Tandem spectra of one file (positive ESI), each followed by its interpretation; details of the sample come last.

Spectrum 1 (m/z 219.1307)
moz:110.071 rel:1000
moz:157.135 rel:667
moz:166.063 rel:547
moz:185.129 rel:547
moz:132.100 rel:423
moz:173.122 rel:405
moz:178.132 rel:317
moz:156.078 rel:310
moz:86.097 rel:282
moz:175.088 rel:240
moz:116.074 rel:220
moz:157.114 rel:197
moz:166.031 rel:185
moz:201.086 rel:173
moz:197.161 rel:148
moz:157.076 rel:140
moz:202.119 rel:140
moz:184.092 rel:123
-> Tentative composition C9H19N2O4+. This spectrum alone may not be enough to confirm it. Retention time: 49 s.

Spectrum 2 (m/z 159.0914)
moz:159.091 rel:1000 ion:C10H11N2+ (precursor)
moz:132.080 rel:138 ion:C9H10N+ (loss of HCN)
moz:142.055 rel:34
moz:118.064 rel:25 ion:C8H8N+ (loss of C2H3N)
moz:142.070 rel:22
moz:102.019 rel:21
moz:157.068 rel:18
moz:117.057 rel:16
moz:133.084 rel:13
moz:117.044 rel:9 ion:C7H5N2+ (loss of C3H6)
moz:130.066 rel:9 ion:C9H8N+ (loss of CH3N)
moz:112.069 rel:6
-> Tentatively 1,5-Naphthalenediamine, Nc1cccc2c(N)cccc12 (C10H10N2, [M+H]+). (p = 0.52). Retention time: 69 s.
Possible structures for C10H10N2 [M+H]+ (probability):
1,5-Naphthalenediamine, Nc1cccc2c(N)cccc12, p=0.52
none of these, p=0.48

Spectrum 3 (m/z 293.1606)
moz:293.158 rel:1000
moz:219.158 rel:366 ion:C12H19N4+ (loss of C2H2O3)
moz:247.153 rel:303 ion:C13H19N4O+ (loss of CH2O2)
moz:221.177 rel:109 ion:C12H21N4+ (loss of C2O3)
moz:275.150 rel:97 ion:C14H19N4O2+ (loss of H2O)
moz:139.122 rel:80 ion:C8H15N2+ (loss of C6H6N2O3)
moz:220.169 rel:69
moz:248.154 rel:58
moz:240.143 rel:56
moz:215.140 rel:55 ion:C10H19N2O3+ (loss of C4H2N2)
moz:136.082 rel:54
moz:247.112 rel:52
moz:265.168 rel:40 ion:C13H21N4O2+ (loss of CO)
moz:129.100 rel:35
moz:244.130 rel:35
moz:204.143 rel:34
moz:166.083 rel:34
moz:276.148 rel:32
-> Tentative composition C14H21N4O3+. This scan alone may not settle the call. (p = 0.75). Retention time: 71 s.

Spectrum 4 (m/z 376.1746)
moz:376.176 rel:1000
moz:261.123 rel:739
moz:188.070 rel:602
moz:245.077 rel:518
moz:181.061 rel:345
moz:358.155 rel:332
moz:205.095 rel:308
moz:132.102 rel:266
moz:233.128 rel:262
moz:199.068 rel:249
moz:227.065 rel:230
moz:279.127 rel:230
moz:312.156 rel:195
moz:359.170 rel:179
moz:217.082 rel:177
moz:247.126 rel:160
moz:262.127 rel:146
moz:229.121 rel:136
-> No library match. Formula: undetermined. Precursor loses CH2O2 + H2O to 312.156. Retention time: 71 s.

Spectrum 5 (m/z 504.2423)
moz:244.128 rel:1000 ion:C10H18N3O4+
moz:504.244 rel:478 ion:C24H34N5O7+ (precursor)
moz:244.090 rel:156
moz:233.130 rel:144
moz:245.129 rel:124
moz:243.111 rel:121
moz:502.261 rel:105
moz:215.136 rel:82
moz:187.110 rel:77
moz:344.188 rel:65
moz:502.307 rel:61
moz:261.144 rel:58 ion:C11H21N2O5+
moz:203.102 rel:55 ion:C8H15N2O4+
moz:261.135 rel:48
moz:501.253 rel:48
moz:148.055 rel:47
moz:298.144 rel:46 ion:C18H20NO3+
moz:205.095 rel:44
-> Ion C24H34N5O7+, likely [M+H]+ of C24H33N5O7; structure open. This scan alone may not settle the call. (p = 0.86). Retention time: 77 s.
Possible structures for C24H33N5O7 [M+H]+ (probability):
NC(=O)CCC(NC(=O)C1CCCN1C(=O)C(Cc1ccc(O)cc1)NC(=O)C1CCCN1)C(=O)O (in silico), p=0.17
none of these, p=0.83

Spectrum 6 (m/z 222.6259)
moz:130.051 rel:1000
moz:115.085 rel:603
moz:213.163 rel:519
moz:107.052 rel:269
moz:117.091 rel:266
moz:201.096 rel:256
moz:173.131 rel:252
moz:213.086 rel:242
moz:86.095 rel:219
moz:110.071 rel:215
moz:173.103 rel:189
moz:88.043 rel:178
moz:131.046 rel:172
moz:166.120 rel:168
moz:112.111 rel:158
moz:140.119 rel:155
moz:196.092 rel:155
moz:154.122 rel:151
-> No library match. Formula: undetermined. Retention time: 75 s.

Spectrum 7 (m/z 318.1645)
moz:187.070 rel:1000 ion:C7H11N2O4+ (loss of C6H13NO2)
moz:159.080 rel:677 ion:C11H11O+ (loss of C2H13N3O5)
moz:201.126 rel:646
moz:205.099 rel:438 ion:C11H13N2O2+ (loss of C2H11NO4)
moz:300.163 rel:364
moz:132.100 rel:349 ion:C6H14NO2+ (loss of C7H10N2O4)
moz:254.156 rel:321
moz:189.122 rel:285 ion:C8H17N2O3+ (loss of C5H7NO3)
moz:229.106 rel:265 ion:C11H17O5+ (loss of C2H7N3O)
moz:169.138 rel:260
moz:173.127 rel:257 ion:C8H17N2O2+ (loss of C5H7NO4)
moz:157.088 rel:214
moz:197.123 rel:211
moz:104.052 rel:201
moz:157.132 rel:193 ion:C8H17N2O+ (loss of C5H7NO5)
moz:144.088 rel:191
moz:184.117 rel:188
moz:129.098 rel:178
-> Tentative composition C13H24N3O6+. This scan alone may not settle the call. (p = 0.75). Retention time: 73 s.
Possible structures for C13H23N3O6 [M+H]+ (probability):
Glu-Gly-Ile, CCC(C)C(NC(=O)CNC(=O)C(N)CCC(=O)O)C(=O)O, p=0.12
Glu-Gly-Leu, CC(C)CC(NC(=O)CNC(=O)C(N)CCC(=O)O)C(=O)O, p=0.04
none of these, p=0.84

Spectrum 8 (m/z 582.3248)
moz:582.326 rel:1000 ion:C26H44N7O8+ (precursor)
moz:129.103 rel:175 ion:C6H13N2O+
moz:215.139 rel:160 ion:C10H19N2O3+
moz:240.135 rel:60 ion:C11H18N3O3+
moz:376.168 rel:57
moz:205.097 rel:37 ion:C11H13N2O2+
moz:351.167 rel:31 ion:C16H23N4O5+
moz:240.097 rel:28
moz:465.242 rel:25 ion:C21H33N6O6+ (loss of C5H11NO2)
moz:368.188 rel:24
moz:212.099 rel:22
moz:377.167 rel:21
moz:216.142 rel:18
moz:343.225 rel:17
moz:380.191 rel:16
moz:579.278 rel:16
moz:188.070 rel:16 ion:C11H10NO2+
moz:375.190 rel:15
-> Ion C26H44N7O8+, likely [M+H]+ of C26H43N7O8; structure open. (p = 0.81). Retention time: 64 s.
Possible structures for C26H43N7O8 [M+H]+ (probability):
CC(C)C(NC(=O)C1CCCN1C(=O)C(CCCCN)NC(=O)C(CCC(N)=O)NC(=O)C1CCC(=O)N1)C(=O)O (in silico), p=0.15
none of these, p=0.85

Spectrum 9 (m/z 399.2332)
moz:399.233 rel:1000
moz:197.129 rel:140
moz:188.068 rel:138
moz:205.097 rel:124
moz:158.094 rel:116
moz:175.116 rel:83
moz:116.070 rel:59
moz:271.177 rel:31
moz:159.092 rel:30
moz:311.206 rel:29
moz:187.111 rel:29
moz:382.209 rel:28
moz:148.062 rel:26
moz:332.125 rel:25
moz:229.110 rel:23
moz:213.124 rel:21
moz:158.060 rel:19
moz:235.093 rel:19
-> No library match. Formula: undetermined. Precursor loses NH3 to 382.209. Fragments with one fitting formula: 116.070 C5H10NO2+. Retention time: 72 s.

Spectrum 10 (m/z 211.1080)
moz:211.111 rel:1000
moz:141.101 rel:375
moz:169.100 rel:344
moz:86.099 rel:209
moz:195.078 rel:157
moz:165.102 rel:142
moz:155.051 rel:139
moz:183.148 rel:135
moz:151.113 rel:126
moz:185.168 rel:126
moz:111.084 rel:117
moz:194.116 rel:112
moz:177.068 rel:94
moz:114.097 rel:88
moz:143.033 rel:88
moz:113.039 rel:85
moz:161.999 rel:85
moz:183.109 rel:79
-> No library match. Formula: undetermined. Precursor loses CH2O2 to 165.102. Retention time: 80 s.

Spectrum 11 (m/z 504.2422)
moz:504.242 rel:1000 ion:C24H34N5O7+ (precursor)
moz:244.125 rel:708 ion:C5H18N5O6+
moz:187.104 rel:505
moz:344.183 rel:322
moz:502.257 rel:299
moz:245.125 rel:276 ion:C9H17N4O4+
moz:147.078 rel:274 ion:C5H11N2O3+
moz:243.109 rel:252 ion:C9H15N4O4+
moz:215.139 rel:243 ion:C10H19N2O3+
moz:263.136 rel:229
moz:373.132 rel:216
moz:316.150 rel:191
moz:203.105 rel:185
moz:372.153 rel:179
moz:227.097 rel:174 ion:C5H15N4O6+
moz:330.172 rel:172
moz:187.077 rel:170 ion:C12H11O2+
moz:205.096 rel:168 ion:C11H13N2O2+
-> Ion C24H34N5O7+, likely [M+H]+ of C24H33N5O7; structure open. This scan alone may not settle the call. (p = 0.86). Retention time: 78 s.
Possible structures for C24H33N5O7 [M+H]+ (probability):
NC(=O)CCC(NC(=O)C1CCCN1C(=O)C(Cc1ccc(O)cc1)NC(=O)C1CCCN1)C(=O)O (in silico), p=0.17
none of these, p=0.83

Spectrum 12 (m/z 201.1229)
moz:201.122 rel:1000 ion:C9H17N2O3+ (precursor)
moz:173.129 rel:329 ion:C8H17N2O2+ (loss of CO)
moz:128.103 rel:64
moz:129.103 rel:53 ion:C6H13N2O+ (loss of C3H4O2)
moz:156.104 rel:51
moz:155.105 rel:47
moz:126.091 rel:46 ion:C7H12NO+ (loss of C2H5NO2)
moz:141.099 rel:42
moz:155.044 rel:40
moz:188.154 rel:40
moz:183.114 rel:38 ion:C9H15N2O2+ (loss of H2O)
moz:125.105 rel:38
moz:156.082 rel:36
moz:174.131 rel:35
moz:195.089 rel:32
moz:177.968 rel:30
-> Tentative composition C9H17N2O3+. (p = 0.78). Retention time: 79 s.
Possible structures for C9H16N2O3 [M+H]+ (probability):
CC(C)CC1N=C(O)C(CO)N=C1O, p=0.17
3-[(1R)-1-hydroxyethyl]-6-propan-2-ylpiperazine-2,5-dione, CC(C)C1NC(=O)C(C(C)O)NC1=O, p=0.08
Cyclo-(Ile-Ser), CCC(C)C1NC(=O)C(CO)NC1=O, p=0.03
none of these, p=0.72

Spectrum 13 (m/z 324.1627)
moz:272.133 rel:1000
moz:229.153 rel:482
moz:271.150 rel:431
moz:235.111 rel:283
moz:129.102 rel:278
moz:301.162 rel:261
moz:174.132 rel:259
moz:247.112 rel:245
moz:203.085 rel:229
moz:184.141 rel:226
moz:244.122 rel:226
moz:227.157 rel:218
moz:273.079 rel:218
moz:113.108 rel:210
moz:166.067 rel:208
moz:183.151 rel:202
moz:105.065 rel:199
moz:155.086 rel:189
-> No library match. Formula: undetermined. Fragments with one fitting formula: 113.108 C6H13N2+. Retention time: 77 s.

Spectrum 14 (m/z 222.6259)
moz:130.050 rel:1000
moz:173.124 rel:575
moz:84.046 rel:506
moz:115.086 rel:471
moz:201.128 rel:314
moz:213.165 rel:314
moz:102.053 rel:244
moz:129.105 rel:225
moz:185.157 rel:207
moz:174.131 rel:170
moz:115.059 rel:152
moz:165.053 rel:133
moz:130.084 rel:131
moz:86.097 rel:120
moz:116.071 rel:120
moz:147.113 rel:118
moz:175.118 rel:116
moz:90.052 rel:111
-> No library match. Formula: undetermined. Retention time: 76 s.

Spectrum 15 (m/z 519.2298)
moz:519.230 rel:1000 ion:C21H35N4O11+ (precursor)
moz:259.088 rel:419
moz:241.082 rel:380 ion:C10H13N2O5+
moz:277.100 rel:372
moz:215.132 rel:309
moz:197.129 rel:307 ion:C10H17N2O2+
moz:205.094 rel:253 ion:C6H13N4O4+
moz:302.129 rel:231
moz:372.169 rel:221
moz:244.127 rel:219 ion:C10H18N3O4+
moz:354.167 rel:209 ion:C16H24N3O6+ (loss of C5H11NO5)
moz:188.072 rel:199 ion:C11H10NO2+
moz:243.130 rel:199 ion:C6H19N4O6+
moz:303.141 rel:194
moz:102.054 rel:160
moz:225.116 rel:155
moz:148.054 rel:142
moz:304.138 rel:141
-> Ion C21H35N4O11+, likely [M+H]+ of C21H34N4O11; structure open. This scan alone may not settle the call. (p = 0.86). Retention time: 70 s.
Possible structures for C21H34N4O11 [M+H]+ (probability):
CC(C)CC(NC(=O)C(N)CCC(=O)O)C(=O)NC(CCC(=O)O)C(=O)NC(CCC(=O)O)C(=O)O (in silico), p=0.12
none of these, p=0.88

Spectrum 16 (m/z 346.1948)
moz:229.117 rel:1000 ion:C10H17N2O4+ (loss of C5H11NO2)
moz:201.123 rel:844 ion:C9H17N2O3+ (loss of C6H11NO3)
moz:346.196 rel:707
moz:118.088 rel:508 ion:C5H12NO2+
moz:187.147 rel:410 ion:C14H19+ (loss of CH9N3O6)
moz:183.114 rel:382 ion:C9H15N2O2+ (loss of C6H13NO4)
moz:328.190 rel:296
moz:215.137 rel:273 ion:C10H19N2O3+ (loss of C5H9NO3)
moz:211.112 rel:219
moz:244.131 rel:215 ion:C10H18N3O4+ (loss of C5H10O2)
moz:110.070 rel:195 ion:C5H8N3+
moz:116.069 rel:169 ion:C5H10NO2+
moz:132.107 rel:158
moz:129.105 rel:148
moz:245.134 rel:147
moz:211.093 rel:143 ion:C6H15N2O6+ (loss of C9H13N)
moz:344.190 rel:143
moz:155.083 rel:123 ion:C12H11+ (loss of C3H17N3O6)
-> Ion C15H28N3O6+, likely [M+H]+ of C15H27N3O6; structure open. (p = 0.74). Retention time: 74 s.
Possible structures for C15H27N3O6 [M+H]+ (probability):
Glu-Val-Val, CC(C)C(NC(=O)C(NC(=O)C(N)CCC(=O)O)C(C)C)C(=O)O, p=0.36
none of these, p=0.64

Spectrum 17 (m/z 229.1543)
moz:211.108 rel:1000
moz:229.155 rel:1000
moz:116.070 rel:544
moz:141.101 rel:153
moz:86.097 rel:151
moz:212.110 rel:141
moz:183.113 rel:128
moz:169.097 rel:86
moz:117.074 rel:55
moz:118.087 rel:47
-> Ion C11H21N2O3+, likely [M+H]+ of C11H20N2O3; structure open. Retention time: 62 s.

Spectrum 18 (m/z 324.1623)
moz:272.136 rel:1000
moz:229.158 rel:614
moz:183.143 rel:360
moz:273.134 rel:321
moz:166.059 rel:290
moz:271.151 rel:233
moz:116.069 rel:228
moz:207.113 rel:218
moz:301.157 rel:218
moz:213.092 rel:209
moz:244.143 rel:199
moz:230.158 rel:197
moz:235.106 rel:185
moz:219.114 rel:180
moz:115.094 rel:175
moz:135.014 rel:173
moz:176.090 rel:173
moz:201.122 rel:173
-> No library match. Formula: undetermined. Precursor loses C2H8NO4P to 183.143. Fragments with one fitting formula: 116.069 C5H10NO2+. Retention time: 76 s.

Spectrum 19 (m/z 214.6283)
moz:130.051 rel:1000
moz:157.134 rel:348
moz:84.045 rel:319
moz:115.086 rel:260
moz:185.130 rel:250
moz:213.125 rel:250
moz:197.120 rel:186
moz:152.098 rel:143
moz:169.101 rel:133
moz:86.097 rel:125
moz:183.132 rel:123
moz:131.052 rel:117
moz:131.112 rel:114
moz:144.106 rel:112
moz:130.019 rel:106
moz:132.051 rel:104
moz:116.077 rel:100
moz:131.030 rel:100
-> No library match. Formula: undetermined. Retention time: 76 s.

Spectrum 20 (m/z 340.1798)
moz:244.129 rel:1000
moz:266.123 rel:219
moz:227.100 rel:200
moz:323.143 rel:175
moz:155.091 rel:164 ion:C6H11N4O+ (loss of C12H11NO)
moz:147.077 rel:148
moz:288.113 rel:117
moz:245.130 rel:110
moz:249.097 rel:98
moz:110.069 rel:94 ion:C5H8N3+
moz:305.133 rel:94
moz:299.169 rel:74
moz:115.087 rel:67 ion:C5H11N2O+
moz:267.130 rel:64
moz:324.146 rel:62
moz:287.129 rel:56 ion:C18H15N4+ (loss of 2 H2O + NH3)
moz:129.101 rel:56 ion:C6H13N2O+
moz:244.169 rel:53 ion:C16H22NO+ (loss of C2N4O)
-> [M+H]+ of C18H21N5O2; a weak lead is Alogliptin, Cn1c(=O)cc(N2CCCC(N)C2)n(Cc2ccccc2C#N)c1=O or something close to it. This scan alone may not settle the call. (p = 0.53). Retention time: 68 s.
Possible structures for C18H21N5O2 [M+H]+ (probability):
Alogliptin, Cn1c(=O)cc(N2CCCC(N)C2)n(Cc2ccccc2C#N)c1=O, p=0.31
none of these, p=0.69

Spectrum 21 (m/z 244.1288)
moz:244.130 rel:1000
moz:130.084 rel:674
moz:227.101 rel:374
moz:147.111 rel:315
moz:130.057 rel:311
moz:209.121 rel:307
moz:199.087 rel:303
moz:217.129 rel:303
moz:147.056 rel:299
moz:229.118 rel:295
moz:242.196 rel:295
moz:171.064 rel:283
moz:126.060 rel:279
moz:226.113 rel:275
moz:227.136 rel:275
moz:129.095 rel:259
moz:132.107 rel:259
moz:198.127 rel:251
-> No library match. Formula: undetermined. Precursor loses NH3 to 227.101. Fragments with one fitting formula: 147.111 C6H15N2O2+. Retention time: 77 s.

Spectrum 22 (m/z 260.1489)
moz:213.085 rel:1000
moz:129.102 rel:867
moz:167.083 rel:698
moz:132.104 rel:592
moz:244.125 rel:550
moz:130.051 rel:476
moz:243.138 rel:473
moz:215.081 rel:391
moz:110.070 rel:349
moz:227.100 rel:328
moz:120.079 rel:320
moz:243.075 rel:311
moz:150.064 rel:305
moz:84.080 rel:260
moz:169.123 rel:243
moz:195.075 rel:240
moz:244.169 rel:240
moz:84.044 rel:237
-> Tentative composition C12H22NO5+. This scan alone may not settle the call. Much of the strong signal is not assigned to this ion. Retention time: 80 s.

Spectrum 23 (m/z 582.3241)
moz:582.320 rel:1000 ion:C26H44N7O8+ (precursor)
moz:129.102 rel:281 ion:C6H13N2O+
moz:215.139 rel:230 ion:C10H19N2O3+
moz:240.130 rel:126 ion:C6H18N5O5+
moz:376.171 rel:111
moz:343.231 rel:61
moz:368.195 rel:59 ion:C16H26N5O5+
moz:351.161 rel:44 ion:C11H23N6O7+
moz:245.074 rel:43
moz:239.148 rel:36
moz:222.128 rel:31
moz:217.086 rel:30
moz:240.096 rel:29
moz:212.103 rel:29 ion:C9H14N3O3+
moz:465.235 rel:27 ion:C22H33N4O7+ (loss of C4H11N3O)
moz:216.142 rel:27
moz:130.102 rel:24
moz:377.169 rel:23
-> Ion C26H44N7O8+, likely [M+H]+ of C26H43N7O8; structure open. (p = 0.82). Retention time: 68 s.
Possible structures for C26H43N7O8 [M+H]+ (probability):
CC(C)C(NC(=O)C1CCCN1C(=O)C(CCCCN)NC(=O)C(CCC(N)=O)NC(=O)C1CCC(=O)N1)C(=O)O (in silico), p=0.15
none of these, p=0.85

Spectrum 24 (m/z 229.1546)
moz:229.154 rel:1000 ion:C11H21N2O3+ (precursor)
moz:116.071 rel:458 ion:C5H10NO2+ (loss of C6H11NO)
moz:211.107 rel:437
moz:183.114 rel:160 ion:C9H15N2O2+ (loss of C2H6O)
moz:86.096 rel:131 ion:C5H12N+ (loss of C6H9NO3)
moz:118.086 rel:90 ion:C5H12NO2+ (loss of C6H9NO)
moz:141.102 rel:69 ion:C7H13N2O+ (loss of C4H8O2)
moz:212.106 rel:52
moz:169.098 rel:45 ion:C8H13N2O2+ (loss of C3H8O)
moz:113.104 rel:41
moz:183.149 rel:33 ion:C10H19N2O+ (loss of CH2O2)
moz:213.115 rel:30
moz:170.096 rel:25
moz:129.104 rel:20 ion:C6H13N2O+ (loss of C5H8O2)
-> Tentative composition C11H21N2O3+. Class: Carboxylic acids and derivatives. (p = 0.69). Retention time: 59 s.
Possible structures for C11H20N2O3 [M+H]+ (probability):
H-Ile-Pro-OH, CCC(C)C(N)C(=O)N1CCCC1C(=O)O, p=0.12
Leucylproline, CC(C)CC(N)C(=O)N1CCCC1C(=O)O, p=0.11
none of these, p=0.77

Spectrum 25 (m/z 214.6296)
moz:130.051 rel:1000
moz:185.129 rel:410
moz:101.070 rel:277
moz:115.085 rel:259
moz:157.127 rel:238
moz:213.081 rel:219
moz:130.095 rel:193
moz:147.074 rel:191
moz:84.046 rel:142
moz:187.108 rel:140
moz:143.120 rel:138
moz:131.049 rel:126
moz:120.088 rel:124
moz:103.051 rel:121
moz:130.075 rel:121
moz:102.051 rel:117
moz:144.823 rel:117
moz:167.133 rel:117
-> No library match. Formula: undetermined. Retention time: 79 s.

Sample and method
Species: Staphylococcus epidermidis
MS platform: maXis
Preparation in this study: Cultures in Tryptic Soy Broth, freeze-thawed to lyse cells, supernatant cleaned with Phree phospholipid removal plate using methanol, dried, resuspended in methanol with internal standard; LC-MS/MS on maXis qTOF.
Sample: material: bacterial culture supernatant extract; extract: methanol; medium: Tryptic Soy Broth; setting: healthy human skin isolate
Study: Staphylococcus healthy skin isolates
